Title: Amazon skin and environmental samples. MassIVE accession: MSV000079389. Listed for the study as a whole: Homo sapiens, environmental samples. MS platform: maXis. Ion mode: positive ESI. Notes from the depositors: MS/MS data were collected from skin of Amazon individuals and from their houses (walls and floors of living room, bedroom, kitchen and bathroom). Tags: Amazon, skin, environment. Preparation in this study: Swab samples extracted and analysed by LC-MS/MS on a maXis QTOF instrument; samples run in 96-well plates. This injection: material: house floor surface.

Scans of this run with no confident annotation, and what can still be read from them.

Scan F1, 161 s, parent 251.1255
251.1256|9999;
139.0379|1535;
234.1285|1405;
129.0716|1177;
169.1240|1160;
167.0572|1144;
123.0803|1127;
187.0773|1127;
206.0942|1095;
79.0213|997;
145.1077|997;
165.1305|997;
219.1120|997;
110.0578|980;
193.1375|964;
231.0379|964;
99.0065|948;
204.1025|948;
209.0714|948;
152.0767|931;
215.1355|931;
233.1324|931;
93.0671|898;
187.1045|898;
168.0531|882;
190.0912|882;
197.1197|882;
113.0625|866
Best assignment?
Ion formula probably C12H20NaO4+. This scan alone may not settle the call.

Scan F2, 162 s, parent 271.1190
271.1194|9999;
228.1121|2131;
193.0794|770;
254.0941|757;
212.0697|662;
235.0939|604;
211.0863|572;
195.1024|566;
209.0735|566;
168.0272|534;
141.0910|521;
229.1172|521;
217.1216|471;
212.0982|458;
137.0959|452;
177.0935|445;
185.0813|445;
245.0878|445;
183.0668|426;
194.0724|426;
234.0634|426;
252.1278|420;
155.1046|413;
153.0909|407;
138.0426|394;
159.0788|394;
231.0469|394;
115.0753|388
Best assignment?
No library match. No confident formula. Losses from the precursor: HNCO to 228.1121.

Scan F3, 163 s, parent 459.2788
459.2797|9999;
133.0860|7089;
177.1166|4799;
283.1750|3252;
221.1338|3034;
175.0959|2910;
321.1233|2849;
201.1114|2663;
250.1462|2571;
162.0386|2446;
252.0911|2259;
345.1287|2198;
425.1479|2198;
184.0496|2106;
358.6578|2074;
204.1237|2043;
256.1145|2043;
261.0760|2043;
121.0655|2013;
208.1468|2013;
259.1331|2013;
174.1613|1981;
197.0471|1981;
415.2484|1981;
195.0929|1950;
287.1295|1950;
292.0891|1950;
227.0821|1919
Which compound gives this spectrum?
Ion formula probably C20H43O11+. This scan alone may not settle the call.

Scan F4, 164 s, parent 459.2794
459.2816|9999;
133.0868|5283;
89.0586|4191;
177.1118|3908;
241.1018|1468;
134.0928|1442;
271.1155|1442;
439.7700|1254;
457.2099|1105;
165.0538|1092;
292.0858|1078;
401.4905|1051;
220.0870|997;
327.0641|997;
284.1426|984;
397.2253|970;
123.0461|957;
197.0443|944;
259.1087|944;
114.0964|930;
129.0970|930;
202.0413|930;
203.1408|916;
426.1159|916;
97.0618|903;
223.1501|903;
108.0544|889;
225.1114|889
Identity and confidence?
[M+H]+ of C20H42O11, probably decaethylene glycol, OCCOCCOCCOCCOCCOCCOCCOCCOCCOCCO.

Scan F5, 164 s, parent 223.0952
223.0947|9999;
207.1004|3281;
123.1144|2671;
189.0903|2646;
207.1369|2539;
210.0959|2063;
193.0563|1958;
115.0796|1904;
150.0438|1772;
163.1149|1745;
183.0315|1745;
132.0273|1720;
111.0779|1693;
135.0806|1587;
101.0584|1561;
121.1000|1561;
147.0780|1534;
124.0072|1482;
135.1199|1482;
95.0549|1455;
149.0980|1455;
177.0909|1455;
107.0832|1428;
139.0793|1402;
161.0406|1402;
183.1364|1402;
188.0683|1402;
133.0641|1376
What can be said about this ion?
Ion formula probably C10H16NaO4+. This scan alone may not settle the call.

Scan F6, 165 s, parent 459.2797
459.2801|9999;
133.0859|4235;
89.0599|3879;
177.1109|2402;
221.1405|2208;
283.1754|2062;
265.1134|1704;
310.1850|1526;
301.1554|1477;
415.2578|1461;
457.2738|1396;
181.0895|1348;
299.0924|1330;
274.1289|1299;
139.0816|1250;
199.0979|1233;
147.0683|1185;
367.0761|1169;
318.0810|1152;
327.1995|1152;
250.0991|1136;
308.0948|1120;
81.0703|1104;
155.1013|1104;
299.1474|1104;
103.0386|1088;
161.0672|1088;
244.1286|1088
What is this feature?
[M+H]+ of C20H42O11, probably decaethylene glycol, OCCOCCOCCOCCOCCOCCOCCOCCOCCOCCO.

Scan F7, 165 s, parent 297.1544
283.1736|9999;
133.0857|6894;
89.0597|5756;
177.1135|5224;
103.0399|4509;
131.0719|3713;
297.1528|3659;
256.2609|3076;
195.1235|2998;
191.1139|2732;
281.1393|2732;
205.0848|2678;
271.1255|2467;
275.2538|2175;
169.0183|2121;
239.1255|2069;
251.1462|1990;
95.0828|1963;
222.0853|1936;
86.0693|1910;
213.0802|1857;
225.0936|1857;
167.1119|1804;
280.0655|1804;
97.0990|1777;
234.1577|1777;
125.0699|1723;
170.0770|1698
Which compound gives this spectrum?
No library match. No confident formula. Fragments with one fitting formula: 103.0399 C4H7O3+, 89.0597 C4H9O2+.

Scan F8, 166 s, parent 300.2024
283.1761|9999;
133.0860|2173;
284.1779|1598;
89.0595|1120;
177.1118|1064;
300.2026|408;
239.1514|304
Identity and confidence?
Ion formula probably C12H30NO7+. Another ion of the same compound would help confirm this.
Peak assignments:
- m/z 89.0595 C4H9O2+
- m/z 133.0860 C6H13O3+
- m/z 283.1761 C12H27O7+ loss of NH3
- m/z 300.2026 C12H30NO7+ (precursor)

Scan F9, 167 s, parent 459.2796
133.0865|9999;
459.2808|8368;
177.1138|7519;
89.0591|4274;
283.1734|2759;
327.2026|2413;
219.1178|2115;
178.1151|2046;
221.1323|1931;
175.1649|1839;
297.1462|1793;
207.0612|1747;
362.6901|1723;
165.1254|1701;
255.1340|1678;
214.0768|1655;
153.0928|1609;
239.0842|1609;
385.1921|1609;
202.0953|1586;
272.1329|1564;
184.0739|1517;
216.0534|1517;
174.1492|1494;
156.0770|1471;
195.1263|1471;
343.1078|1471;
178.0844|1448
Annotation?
[M+H]+ of C20H42O11, probably decaethylene glycol, OCCOCCOCCOCCOCCOCCOCCOCCOCCOCCO.

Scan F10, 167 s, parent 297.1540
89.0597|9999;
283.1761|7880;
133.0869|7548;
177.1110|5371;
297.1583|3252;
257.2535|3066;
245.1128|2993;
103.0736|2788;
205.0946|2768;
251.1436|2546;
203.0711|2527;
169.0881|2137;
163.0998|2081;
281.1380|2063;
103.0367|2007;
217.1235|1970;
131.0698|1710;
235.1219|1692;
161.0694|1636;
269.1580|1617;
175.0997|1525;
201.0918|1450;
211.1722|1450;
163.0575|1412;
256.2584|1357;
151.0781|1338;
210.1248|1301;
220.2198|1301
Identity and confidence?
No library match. No confident formula. Losses from the precursor: CO to 269.1580. Fragments with one fitting formula: 133.0869 C6H13O3+, 89.0597 C4H9O2+.

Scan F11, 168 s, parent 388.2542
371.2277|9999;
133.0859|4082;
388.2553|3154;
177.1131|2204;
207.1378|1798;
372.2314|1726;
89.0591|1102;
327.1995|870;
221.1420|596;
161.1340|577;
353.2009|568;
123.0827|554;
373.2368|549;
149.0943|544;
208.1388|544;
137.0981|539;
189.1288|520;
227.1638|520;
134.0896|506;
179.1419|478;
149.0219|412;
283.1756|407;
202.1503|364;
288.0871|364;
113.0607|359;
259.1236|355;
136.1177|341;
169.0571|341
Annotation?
[M+NH4]+ of C16H34O9, probably Octaethylene glycol, OCCOCCOCCOCCOCCOCCOCCOCCO. Likely class: Organooxygen compounds.
Structure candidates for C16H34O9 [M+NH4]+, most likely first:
- 0.80 Octaethylene glycol, OCCOCCOCCOCCOCCOCCOCCOCCO
- 0.20 none of these
Peak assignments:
- m/z 89.0591 C4H9O2+ (piece *CCOCCO)
- m/z 133.0859 C6H13O3+ (piece *CCOCCOCCO)
- m/z 177.1131 C8H17O4+ (piece *CCOCCOCCOCCO)
- m/z 179.1419 C12H19O+
- m/z 207.1378 C13H19O2+
- m/z 227.1638 C13H23O3+
- m/z 283.1756 C12H27O7+ (piece *OCCOCCOCCOCCOCCOCCO)
- m/z 327.1995 C14H31O8+ (piece *OCCOCCOCCOCCOCCOCCOCCO)
- m/z 371.2277 C16H35O9+ loss of NH3
- m/z 388.2553 C16H38NO9+ (precursor)

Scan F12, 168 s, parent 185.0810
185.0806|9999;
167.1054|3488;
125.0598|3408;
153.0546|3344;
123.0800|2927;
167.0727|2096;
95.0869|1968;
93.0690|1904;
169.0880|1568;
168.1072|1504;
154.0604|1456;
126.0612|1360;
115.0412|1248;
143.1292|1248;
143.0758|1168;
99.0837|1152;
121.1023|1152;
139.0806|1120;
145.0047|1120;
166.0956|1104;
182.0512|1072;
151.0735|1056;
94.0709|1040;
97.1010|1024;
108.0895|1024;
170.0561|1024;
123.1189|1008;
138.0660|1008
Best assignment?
C9H13O4+; most likely C9H12O4 as [M+H]+. No structure assigned.

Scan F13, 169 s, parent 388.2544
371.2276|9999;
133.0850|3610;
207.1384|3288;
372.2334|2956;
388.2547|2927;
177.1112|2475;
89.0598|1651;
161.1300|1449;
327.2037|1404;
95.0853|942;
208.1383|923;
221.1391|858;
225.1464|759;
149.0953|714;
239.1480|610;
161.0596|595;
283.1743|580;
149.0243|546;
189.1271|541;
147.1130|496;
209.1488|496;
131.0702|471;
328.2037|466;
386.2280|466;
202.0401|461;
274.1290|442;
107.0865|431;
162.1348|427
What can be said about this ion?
[M+NH4]+ of C16H34O9, probably Octaethylene glycol, OCCOCCOCCOCCOCCOCCOCCOCCO. Likely class: Organooxygen compounds.
Structure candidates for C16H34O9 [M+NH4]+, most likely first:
- 0.81 Octaethylene glycol, OCCOCCOCCOCCOCCOCCOCCOCCO
- 0.19 none of these
Peak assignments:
- m/z 89.0598 C4H9O2+ (piece *CCOCCO)
- m/z 95.0853 C7H11+
- m/z 107.0865 C8H11+
- m/z 131.0702 C6H11O3+
- m/z 133.0850 C6H13O3+ (piece *CCOCCOCCO)
- m/z 149.0243 C8H5O3+
- m/z 149.0953 C10H13O+
- m/z 161.0596 C10H9O2+
- m/z 177.1112 C8H17O4+ (piece *CCOCCOCCOCCO)
- m/z 189.1271 C13H17O+
- m/z 207.1384 C13H19O2+
- m/z 239.1480 C10H23O6+ (piece *OCCOCCOCCOCCOCCO)
- m/z 283.1743 C12H27O7+ (piece *OCCOCCOCCOCCOCCOCCO)
- m/z 371.2276 C16H35O9+ loss of NH3
- m/z 388.2547 C16H38NO9+ (precursor)

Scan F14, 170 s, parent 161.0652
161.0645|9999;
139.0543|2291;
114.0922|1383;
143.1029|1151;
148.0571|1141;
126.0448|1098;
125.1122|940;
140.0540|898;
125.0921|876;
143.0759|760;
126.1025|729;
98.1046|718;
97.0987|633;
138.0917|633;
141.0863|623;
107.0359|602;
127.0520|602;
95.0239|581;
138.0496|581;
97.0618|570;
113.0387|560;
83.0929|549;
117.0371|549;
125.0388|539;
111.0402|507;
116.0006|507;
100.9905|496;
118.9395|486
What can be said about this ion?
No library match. No confident formula.

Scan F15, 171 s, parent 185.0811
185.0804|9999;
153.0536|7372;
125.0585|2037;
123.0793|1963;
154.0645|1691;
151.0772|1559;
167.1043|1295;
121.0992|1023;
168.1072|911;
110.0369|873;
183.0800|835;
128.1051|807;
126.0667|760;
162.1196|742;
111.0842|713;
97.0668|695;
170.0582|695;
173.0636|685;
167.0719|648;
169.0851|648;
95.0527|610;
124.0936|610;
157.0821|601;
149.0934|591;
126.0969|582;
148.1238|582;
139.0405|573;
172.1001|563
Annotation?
C9H13O4+; most likely C9H12O4 as [M+H]+. No structure assigned.

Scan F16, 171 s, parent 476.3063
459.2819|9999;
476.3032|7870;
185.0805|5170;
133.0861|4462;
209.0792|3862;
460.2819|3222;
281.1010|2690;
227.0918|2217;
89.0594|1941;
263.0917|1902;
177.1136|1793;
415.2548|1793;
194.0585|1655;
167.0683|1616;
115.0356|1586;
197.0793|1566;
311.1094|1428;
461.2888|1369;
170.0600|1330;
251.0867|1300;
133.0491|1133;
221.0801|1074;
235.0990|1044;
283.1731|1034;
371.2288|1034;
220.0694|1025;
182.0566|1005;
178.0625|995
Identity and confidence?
[M+NH4]+ of C20H42O11; best candidate, uncertain: decaethylene glycol, OCCOCCOCCOCCOCCOCCOCCOCCOCCOCCO.
Structure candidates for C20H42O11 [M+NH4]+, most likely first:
- 0.63 decaethylene glycol, OCCOCCOCCOCCOCCOCCOCCOCCOCCOCCO
- 0.37 none of these
Peak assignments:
- m/z 89.0594 C4H9O2+
- m/z 133.0491 C5H9O4+
- m/z 133.0861 C6H13O3+
- m/z 170.0600 C11H8NO+
- m/z 177.1136 C11H15NO+•
- m/z 182.0566 C9H10O4+•
- m/z 185.0805 C9H13O4+
- m/z 194.0585 C10H10O4+•
- m/z 221.0801 C12H13O4+
- m/z 227.0918 C11H15O5+
- m/z 371.2288 C16H35O9+
- m/z 415.2548 C18H39O10+ loss of C2H7NO
- m/z 459.2819 C20H43O11+ loss of NH3
- m/z 476.3032 C20H46NO11+ (precursor)

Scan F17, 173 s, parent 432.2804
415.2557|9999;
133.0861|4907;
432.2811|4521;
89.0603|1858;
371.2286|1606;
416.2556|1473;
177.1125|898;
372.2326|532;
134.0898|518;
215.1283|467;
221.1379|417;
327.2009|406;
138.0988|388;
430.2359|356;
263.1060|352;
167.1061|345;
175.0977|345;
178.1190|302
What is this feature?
[M+NH4]+ of C18H38O10, probably Nonaethylene glycol, OCCOCCOCCOCCOCCOCCOCCOCCOCCO. Likely class: Organooxygen compounds.
Structure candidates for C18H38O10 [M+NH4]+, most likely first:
- 0.83 Nonaethylene glycol, OCCOCCOCCOCCOCCOCCOCCOCCOCCO
- 0.17 none of these
Peak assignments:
- m/z 89.0603 C4H9O2+ (piece *CCOCCO)
- m/z 133.0861 C6H13O3+ (piece *CCOCCOCCO)
- m/z 177.1125 C8H17O4+ (piece *CCOCCOCCOCCO)
- m/z 215.1283 C11H19O4+
- m/z 221.1379 C10H21O5+ (piece *CCOCCOCCOCCOCCO)
- m/z 327.2009 C14H31O8+ (piece *OCCOCCOCCOCCOCCOCCOCCO)
- m/z 371.2286 C16H35O9+ (piece *OCCOCCOCCOCCOCCOCCOCCOCCO)
- m/z 415.2557 C18H39O10+ loss of NH3
- m/z 432.2811 C18H42NO10+ (precursor)

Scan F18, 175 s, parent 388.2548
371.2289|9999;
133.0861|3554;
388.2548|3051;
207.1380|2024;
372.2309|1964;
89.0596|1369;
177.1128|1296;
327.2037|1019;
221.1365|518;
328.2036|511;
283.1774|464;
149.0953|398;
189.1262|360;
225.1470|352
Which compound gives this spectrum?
[M+NH4]+ of C16H34O9, probably Octaethylene glycol, OCCOCCOCCOCCOCCOCCOCCOCCO. Likely class: Organooxygen compounds.
Structure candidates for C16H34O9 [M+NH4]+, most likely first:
- 0.85 Octaethylene glycol, OCCOCCOCCOCCOCCOCCOCCOCCO
- 0.15 none of these
Peak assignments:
- m/z 89.0596 C4H9O2+ (piece *CCOCCO)
- m/z 133.0861 C6H13O3+ (piece *CCOCCOCCO)
- m/z 177.1128 C8H17O4+ (piece *CCOCCOCCOCCO)
- m/z 207.1380 C13H19O2+
- m/z 371.2289 C16H35O9+ loss of NH3
- m/z 388.2548 C16H38NO9+ (precursor)

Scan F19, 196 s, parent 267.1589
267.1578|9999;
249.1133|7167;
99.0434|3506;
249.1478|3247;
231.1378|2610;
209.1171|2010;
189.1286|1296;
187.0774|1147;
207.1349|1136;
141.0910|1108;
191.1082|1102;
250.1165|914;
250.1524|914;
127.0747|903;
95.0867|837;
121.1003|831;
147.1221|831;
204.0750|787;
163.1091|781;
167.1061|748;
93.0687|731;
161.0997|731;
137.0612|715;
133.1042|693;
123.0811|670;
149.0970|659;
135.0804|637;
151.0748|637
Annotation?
Composition C15H23O4+; not identified further. This scan alone may not settle the call.
